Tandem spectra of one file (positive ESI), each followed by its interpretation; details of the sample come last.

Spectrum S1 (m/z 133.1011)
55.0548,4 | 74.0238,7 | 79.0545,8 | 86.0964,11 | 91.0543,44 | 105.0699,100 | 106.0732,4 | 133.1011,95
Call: Neutral losses: C2H4 to 105.0699, C3H6 to 91.0543. Low-mass fragments fit 105.0699 C8H9+, 91.0543 C7H7+, 79.0545 C6H7+. RT = 2.6 min

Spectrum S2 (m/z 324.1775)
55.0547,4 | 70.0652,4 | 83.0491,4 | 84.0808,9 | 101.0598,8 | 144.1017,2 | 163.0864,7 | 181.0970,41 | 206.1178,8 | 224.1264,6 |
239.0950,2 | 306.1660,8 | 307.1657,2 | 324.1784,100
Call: Tentative composition C15H27NNaO5+. A better scan would help confirm this. RT = 2.6 min

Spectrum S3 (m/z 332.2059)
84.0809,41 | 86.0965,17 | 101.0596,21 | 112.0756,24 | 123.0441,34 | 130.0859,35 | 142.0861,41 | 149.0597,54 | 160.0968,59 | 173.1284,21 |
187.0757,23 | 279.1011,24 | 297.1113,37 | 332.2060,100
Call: Tentative composition C16H30NO6+. A better scan would help confirm this. RT = 2.7 min.
Peak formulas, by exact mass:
m/z 332.2060 C16H30NO6+ (precursor)
m/z 160.0968 C7H14NO3+
m/z 149.0597 C9H9O2+
m/z 142.0861 C7H12NO2+
m/z 130.0859 C6H12NO2+
m/z 123.0441 C7H7O2+
m/z 112.0756 C6H10NO+
m/z 101.0596 C5H9O2+
m/z 86.0965 C5H12N+
m/z 84.0809 C5H10N+

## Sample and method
Organism: Mus musculus
Instrument: Q Exactive
Preparation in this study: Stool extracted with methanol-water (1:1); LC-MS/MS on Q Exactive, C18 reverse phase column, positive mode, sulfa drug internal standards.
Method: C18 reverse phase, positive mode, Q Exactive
Extract: methanol-water (1:1)
Treatment: MV
Material: stool
Strain: C57BL/6N
Sleep: sleep deprivation
Time: surgery
Latitude and longitude as deposited: 42.06 N, 87.67 W
Dataset: ONR Primary - Stool
Tags: sleep, GNPS, ONR, Stool, Metabolomics
Repository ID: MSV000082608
